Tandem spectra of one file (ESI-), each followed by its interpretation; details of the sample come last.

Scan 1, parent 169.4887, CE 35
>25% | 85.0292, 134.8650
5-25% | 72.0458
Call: Likely inorganic or metal-containing ion. A better scan would help confirm this. Estimated probability 0.78. Retention time: 11.4 min.

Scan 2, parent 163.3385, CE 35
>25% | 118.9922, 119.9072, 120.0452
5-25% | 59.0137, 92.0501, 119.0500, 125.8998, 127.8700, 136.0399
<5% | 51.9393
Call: Unknown. Retention time: 11.5 min.

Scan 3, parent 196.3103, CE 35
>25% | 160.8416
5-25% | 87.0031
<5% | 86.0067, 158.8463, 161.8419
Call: Likely inorganic or metal-containing ion. Estimated probability 0.80. Retention time: 11.4 min.

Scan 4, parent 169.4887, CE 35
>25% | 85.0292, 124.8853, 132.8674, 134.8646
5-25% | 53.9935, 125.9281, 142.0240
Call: Likely inorganic or metal-containing ion. A better scan would help confirm this. Estimated probability 0.78. Retention time: 11.5 min.

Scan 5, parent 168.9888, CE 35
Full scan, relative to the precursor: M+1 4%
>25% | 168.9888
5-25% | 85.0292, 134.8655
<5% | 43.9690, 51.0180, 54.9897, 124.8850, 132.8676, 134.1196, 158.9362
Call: Likely inorganic or metal-containing ion. Estimated probability 0.80. Retention time: 11.4 min.

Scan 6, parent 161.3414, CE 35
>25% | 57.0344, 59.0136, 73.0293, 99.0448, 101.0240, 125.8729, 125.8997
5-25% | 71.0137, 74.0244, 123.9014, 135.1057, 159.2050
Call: No annotation. Retention time: 11.4 min.

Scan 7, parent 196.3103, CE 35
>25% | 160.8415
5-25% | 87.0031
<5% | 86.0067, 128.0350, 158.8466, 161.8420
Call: Likely inorganic or metal-containing ion. A better scan would help confirm this. Estimated probability 0.78. Retention time: 11.4 min.

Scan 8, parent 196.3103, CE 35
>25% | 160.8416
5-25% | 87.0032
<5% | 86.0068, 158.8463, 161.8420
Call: Likely inorganic or metal-containing ion. Estimated probability 0.80. Retention time: 11.4 min.

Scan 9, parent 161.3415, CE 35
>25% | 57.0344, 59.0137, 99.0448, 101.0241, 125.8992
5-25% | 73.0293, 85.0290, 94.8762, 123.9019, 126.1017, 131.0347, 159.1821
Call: Not annotated. Retention time: 11.4 min.

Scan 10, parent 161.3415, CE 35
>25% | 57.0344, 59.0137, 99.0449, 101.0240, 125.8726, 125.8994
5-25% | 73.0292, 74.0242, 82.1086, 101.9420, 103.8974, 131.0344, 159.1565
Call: No confident match or formula. Retention time: 11.4 min.

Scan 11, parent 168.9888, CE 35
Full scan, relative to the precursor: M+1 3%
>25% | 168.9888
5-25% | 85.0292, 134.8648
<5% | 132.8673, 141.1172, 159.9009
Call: Likely inorganic or metal-containing ion. A better scan would help confirm this. Estimated probability 0.78. Retention time: 11.4 min.

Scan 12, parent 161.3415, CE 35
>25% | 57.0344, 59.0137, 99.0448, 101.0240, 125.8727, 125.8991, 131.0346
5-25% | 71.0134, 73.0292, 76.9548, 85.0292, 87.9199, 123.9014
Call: No confident match or formula. Retention time: 11.4 min.

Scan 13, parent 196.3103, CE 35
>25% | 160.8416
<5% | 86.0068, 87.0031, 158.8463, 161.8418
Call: Likely inorganic or metal-containing ion. Estimated probability 0.80. Retention time: 11.4 min.

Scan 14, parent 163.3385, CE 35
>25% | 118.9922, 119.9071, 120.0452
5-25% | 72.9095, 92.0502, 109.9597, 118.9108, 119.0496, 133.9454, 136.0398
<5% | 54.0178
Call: Not annotated. Retention time: 11.4 min.

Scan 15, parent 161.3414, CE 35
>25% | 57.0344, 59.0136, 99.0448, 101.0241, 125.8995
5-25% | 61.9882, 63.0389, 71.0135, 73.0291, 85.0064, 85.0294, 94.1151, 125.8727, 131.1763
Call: Not annotated. Retention time: 11.5 min.

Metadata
Acquired on: Thermo Orbitrap Exploris 480
Run type: pooled QC
This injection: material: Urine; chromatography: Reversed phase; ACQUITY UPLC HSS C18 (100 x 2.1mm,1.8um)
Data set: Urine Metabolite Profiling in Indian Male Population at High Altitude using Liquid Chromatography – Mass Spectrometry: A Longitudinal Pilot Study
